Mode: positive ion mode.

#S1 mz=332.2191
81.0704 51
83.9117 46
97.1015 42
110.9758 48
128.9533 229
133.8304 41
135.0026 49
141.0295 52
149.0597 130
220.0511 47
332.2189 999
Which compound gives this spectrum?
Ion formula probably C18H31NNaO3+. This scan alone may not settle the call. Eluted at 281 s.

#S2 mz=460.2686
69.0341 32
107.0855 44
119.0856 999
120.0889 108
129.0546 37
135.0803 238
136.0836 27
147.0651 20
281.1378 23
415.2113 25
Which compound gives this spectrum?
No formula scored well. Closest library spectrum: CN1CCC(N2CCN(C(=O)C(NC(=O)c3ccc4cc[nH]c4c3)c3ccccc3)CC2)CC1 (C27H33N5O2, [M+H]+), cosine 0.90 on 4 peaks; too weak to name it. Eluted at 288 s.

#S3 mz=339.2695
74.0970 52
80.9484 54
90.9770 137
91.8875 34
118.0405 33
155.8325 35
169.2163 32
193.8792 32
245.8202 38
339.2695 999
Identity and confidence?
No formula scored well. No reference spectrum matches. Eluted at 281 s.

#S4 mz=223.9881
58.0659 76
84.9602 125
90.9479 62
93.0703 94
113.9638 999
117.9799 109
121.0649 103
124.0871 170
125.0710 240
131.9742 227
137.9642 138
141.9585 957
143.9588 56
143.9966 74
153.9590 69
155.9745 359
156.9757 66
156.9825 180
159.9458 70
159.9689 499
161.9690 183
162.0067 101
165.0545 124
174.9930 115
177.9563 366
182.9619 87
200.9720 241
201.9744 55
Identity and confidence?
Likely inorganic or metal-containing ion. (p = 0.80). Eluted at 279 s.

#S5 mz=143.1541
55.0550 35
56.9656 37
58.0659 68 C3H8N+ loss of C5H11N
62.9297 85
70.0132 117
72.0814 491 C4H10N+ loss of C4H9N
79.0184 449
81.0705 30
84.9602 303
85.0766 45 C4H9N2+ loss of C4H10
86.0969 56 C5H12N+ loss of C3H7N
88.0236 128
98.0604 30
98.0968 92 C6H12N+ loss of C2H7N
100.1124 999 C6H14N+ loss of C2H5N
101.1156 48
102.9705 63
103.9559 193
114.1153 527
115.1185 28
116.9720 34
120.0237 110
121.9662 684
122.0194 62
143.1541 89 C8H19N2+ precursor
Which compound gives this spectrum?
Likely formula C8H18N2 ([M+H]+, ion C8H19N2+). (p = 0.81). Eluted at 287 s.

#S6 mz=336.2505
80.9483 17
180.0993 420 C8H15NNaO2+
181.1027 39
194.1150 135 C9H17NNaO2+
195.1186 11
208.1307 10
336.2503 999 C18H35NNaO3+ precursor
What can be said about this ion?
Ion formula probably C18H35NNaO3+. This scan alone may not settle the call. (p = 0.69). Eluted at 285 s.

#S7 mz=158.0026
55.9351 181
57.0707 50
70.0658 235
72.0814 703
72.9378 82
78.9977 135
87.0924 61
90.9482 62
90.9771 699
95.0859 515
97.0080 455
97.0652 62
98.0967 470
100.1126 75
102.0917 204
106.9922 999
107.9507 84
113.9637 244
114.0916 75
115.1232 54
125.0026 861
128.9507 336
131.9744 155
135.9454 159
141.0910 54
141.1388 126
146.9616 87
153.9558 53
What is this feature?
No formula scored well. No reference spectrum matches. Eluted at 285 s.

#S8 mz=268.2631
55.0550 214 C4H7+
57.0706 300 C4H9+
60.0451 274 C2H6NO+
69.0705 290 C5H9+
71.0861 136 C5H11+
80.9484 83
83.0496 81 C5H7O+
83.0861 537 C6H11+
85.1015 121 C6H13+
90.9770 130
97.1015 224 C7H13+
111.1171 177 C8H15+
170.9432 66
198.1861 65 C12H24NO+ loss of C5H10
226.2526 541 C15H32N+ loss of C2H2O
227.2565 104
264.9727 70
268.2630 999 C17H34NO+ precursor
Identity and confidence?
Likely formula C17H33NO ([M+H]+, ion C17H34NO+). (p = 0.77). Eluted at 278 s.
Structure candidates for C17H33NO [M+H]+, most likely first: N-[(E)-pentadec-2-enyl]acetamide, CCCCCCCCCCCCC=CCNC(C)=O (26%); other (74%)

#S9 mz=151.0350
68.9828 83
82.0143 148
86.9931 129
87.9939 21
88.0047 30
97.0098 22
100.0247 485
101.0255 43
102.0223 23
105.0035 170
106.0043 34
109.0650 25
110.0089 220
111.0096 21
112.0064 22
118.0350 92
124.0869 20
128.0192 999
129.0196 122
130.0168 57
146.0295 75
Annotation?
Likely magnesium adduct ion: MgC5H7N2O2+. (p = 0.79). Eluted at 275 s.

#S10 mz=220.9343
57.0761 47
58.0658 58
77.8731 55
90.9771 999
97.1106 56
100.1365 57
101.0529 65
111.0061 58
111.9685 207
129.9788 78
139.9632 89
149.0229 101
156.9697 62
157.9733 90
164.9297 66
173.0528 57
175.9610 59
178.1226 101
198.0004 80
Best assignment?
Likely inorganic or metal-containing ion. (p = 0.80). Eluted at 287 s.

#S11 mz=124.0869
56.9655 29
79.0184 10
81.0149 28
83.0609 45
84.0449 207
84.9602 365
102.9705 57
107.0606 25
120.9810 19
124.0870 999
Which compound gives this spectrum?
Composition C6H10N3+; not identified further. This scan alone may not settle the call. Eluted at 282 s.

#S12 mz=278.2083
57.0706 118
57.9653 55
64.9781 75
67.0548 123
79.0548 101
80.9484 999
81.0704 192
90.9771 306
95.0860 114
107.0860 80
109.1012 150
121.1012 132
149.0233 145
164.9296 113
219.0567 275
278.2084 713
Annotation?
Composition C15H29NNaO2+; not identified further. Another ion of the same compound would help confirm this. Eluted at 286 s.

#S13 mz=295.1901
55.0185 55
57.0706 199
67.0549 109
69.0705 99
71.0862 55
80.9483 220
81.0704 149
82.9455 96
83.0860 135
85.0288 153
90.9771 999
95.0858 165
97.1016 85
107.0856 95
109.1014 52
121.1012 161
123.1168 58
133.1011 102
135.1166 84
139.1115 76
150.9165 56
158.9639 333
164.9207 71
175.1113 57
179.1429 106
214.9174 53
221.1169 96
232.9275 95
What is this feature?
Composition C17H27O4+; not identified further. This scan alone may not settle the call. Much of the strong signal is not assigned to this ion. Eluted at 288 s.

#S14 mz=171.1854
67.0549 319 C5H7+
72.0450 31
72.0814 76 C4H10N+ loss of C6H13N
81.0704 29
83.0860 32
86.0969 68 C5H12N+ loss of C5H11N
88.9531 44
89.0714 52
91.0547 22
93.0703 29
95.0859 41
100.1124 999 C6H14N+ loss of C4H9N
101.1158 59
109.1014 580
110.1048 31
111.0807 40
113.1074 48 C6H13N2+ loss of C4H10
119.0856 54
122.0192 39
128.1435 55 C8H18N+ loss of C2H5N
130.9663 45
137.0959 52
142.1463 181
148.9771 43
149.9404 28
150.0140 56
155.1065 95
171.1854 69 C10H23N2+ precursor
What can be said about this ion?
Likely formula C10H22N2 ([M+H]+, ion C10H23N2+). (p = 0.84). Eluted at 288 s.

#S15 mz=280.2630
55.0549 202 C4H7+
57.0706 401 C4H9+
67.0549 325 C5H7+
69.0705 536 C5H9+
71.0861 198 C5H11+
81.0704 999 C6H9+
82.9453 224
83.0860 632 C6H11+
91.0545 154 C7H7+
93.0704 187 C7H9+
95.0859 892 C7H11+
97.1016 375 C7H13+
107.0857 198 C8H11+
109.1014 689 C8H13+
111.1171 154 C8H15+
114.0915 138 C6H12NO+
119.0857 162 C9H11+
121.1012 341 C9H13+
123.1169 323 C9H15+
133.1011 379 C10H13+
135.1167 230 C10H15+
137.1325 289 C10H17+
147.1166 277 C11H15+
175.1477 156
179.1797 155 C13H23+
245.2261 612 C18H29+ loss of H2O + NH3
263.2363 455 C18H31O+ loss of NH3
280.2631 471 C18H34NO+ precursor
What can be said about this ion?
Tentatively the lipid FA 18:2 amide (C18H33NO, [M+H]+). (p = 0.66). Eluted at 275 s.

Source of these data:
Instrument: Q Exactive
Study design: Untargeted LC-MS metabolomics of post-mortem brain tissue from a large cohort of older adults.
Run type: blank
Study: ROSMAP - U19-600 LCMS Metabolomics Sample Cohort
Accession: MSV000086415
